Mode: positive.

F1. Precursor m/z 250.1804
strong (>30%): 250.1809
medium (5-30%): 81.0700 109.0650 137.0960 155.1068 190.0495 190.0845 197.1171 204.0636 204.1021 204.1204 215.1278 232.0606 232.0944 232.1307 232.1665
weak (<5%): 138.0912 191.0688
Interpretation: Tentative composition C15H24NO2+. This scan alone may not settle the call. Elutes at 3.7 min.

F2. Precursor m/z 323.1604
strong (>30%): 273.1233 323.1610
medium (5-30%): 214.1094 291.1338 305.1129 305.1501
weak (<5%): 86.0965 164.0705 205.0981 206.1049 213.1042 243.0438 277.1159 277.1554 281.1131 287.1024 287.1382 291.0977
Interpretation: Likely formula C16H22N2O5 ([M+H]+, ion C16H23N2O5+). Elutes at 3.4 min.
Peaks:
m/z 86.0965 C5H12N+
m/z 164.0705 C9H10NO2+
m/z 205.0981 C11H13N2O2+
m/z 273.1233 C15H17N2O3+ (loss of CH6O2)
m/z 277.1554 C15H21N2O3+ (loss of CH2O2)
m/z 281.1131 C13H17N2O5+ (loss of C3H6)
m/z 287.1382 C16H19N2O3+ (loss of 2 H2O)
m/z 291.1338 C15H19N2O4+ (loss of CH4O)
m/z 305.1501 C16H21N2O4+ (loss of H2O)
m/z 323.1610 C16H23N2O5+ precursor
Ranked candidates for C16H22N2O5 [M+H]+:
Terezine C, COC1=NC(OC)(C(C)C)C(=O)NC1(O)C(O)c1ccccc1 0.18
other 0.82

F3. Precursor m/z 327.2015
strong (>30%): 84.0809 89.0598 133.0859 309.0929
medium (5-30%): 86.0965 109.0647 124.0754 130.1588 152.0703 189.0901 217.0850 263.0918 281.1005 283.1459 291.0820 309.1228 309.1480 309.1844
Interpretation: Fragments with one fitting formula: 152.0703 C8H10NO2+, 133.0859 C6H13O3+, 130.1588 C8H20N+, 124.0754 C7H10NO+, 109.0647 C7H9O+, 89.0598 C4H9O2+, 86.0965 C5H12N+, 84.0809 C5H10N+. Elutes at 3.4 min.

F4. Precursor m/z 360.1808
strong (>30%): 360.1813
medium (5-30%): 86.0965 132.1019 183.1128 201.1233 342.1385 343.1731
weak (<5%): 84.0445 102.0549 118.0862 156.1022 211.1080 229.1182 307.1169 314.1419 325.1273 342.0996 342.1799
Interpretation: Fragments with one fitting formula: 156.1022 C8H14NO2+, 132.1019 C6H14NO2+, 118.0862 C5H12NO2+, 102.0549 C4H8NO2+, 86.0965 C5H12N+, 84.0445 C4H6NO+. Elutes at 3.6 min.

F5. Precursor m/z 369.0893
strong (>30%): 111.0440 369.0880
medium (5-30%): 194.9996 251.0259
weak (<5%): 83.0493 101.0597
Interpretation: Ranked ion formulas (unconfirmed): C20H18O5P+, score 0.64. The first would be C20H17O5P as [M+H]+. Under C20H18O5P+: fragments: 111.0440 C6H7O2+, 83.0493 C5H7O+. Elutes at 3.2 min.

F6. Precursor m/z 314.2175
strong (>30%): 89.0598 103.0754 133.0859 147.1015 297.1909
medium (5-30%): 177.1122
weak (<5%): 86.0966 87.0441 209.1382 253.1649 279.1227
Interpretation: Likely hexaethylene glycol monomethyl ether, COCCOCCOCCOCCOCCOCCO (C13H28O7, [M+NH4]+). Likely class: Organooxygen compounds. Elutes at 3.7 min.
Peaks:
m/z 89.0598 C4H9O2+
m/z 103.0754 C5H11O2+
m/z 133.0859 C6H13O3+
m/z 147.1015 C7H15O3+
m/z 297.1909 C13H29O7+ (loss of NH3)
Ranked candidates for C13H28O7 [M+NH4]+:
hexaethylene glycol monomethyl ether, COCCOCCOCCOCCOCCOCCO 0.80
other 0.20

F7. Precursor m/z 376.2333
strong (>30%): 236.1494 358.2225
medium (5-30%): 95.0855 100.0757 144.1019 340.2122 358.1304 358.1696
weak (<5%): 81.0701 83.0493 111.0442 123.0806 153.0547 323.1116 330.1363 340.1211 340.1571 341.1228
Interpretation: Tentatively the lipid LDGTS 8:1;O (C18H33NO7, [M+H]+). Elutes at 3.7 min.
Peaks:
m/z 95.0855 C7H11+
m/z 100.0757 C5H10NO+
m/z 111.0442 C6H7O2+
m/z 144.1019 C7H14NO2+
m/z 236.1494 C10H22NO5+
m/z 340.2122 C18H30NO5+ (loss of 2 H2O)
m/z 358.2225 C18H32NO6+ (loss of H2O)

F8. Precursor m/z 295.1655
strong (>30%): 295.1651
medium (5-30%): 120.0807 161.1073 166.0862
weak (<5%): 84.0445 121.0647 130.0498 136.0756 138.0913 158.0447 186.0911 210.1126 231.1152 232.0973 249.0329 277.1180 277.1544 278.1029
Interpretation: Composition C15H23N2O4+; not identified further. This scan alone may not settle the call. Elutes at 3.2 min.
Peaks:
m/z 84.0445 C4H6NO+
m/z 120.0807 C8H10N+
m/z 121.0647 C8H9O+
m/z 136.0756 C8H10NO+
m/z 161.1073 C10H13N2+
m/z 166.0862 C9H12NO2+
m/z 186.0911 C12H12NO+
m/z 277.1544 C15H21N2O3+ (loss of H2O)
m/z 295.1651 C15H23N2O4+ precursor

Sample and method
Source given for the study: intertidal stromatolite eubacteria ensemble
Mass spectrometer: Q Exactive
Setting: stromatolite barrage pool
Material: pool water (dissolved organic matter)
Method: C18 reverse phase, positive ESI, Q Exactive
Site: S10
Extract: methanol (100%)
Title: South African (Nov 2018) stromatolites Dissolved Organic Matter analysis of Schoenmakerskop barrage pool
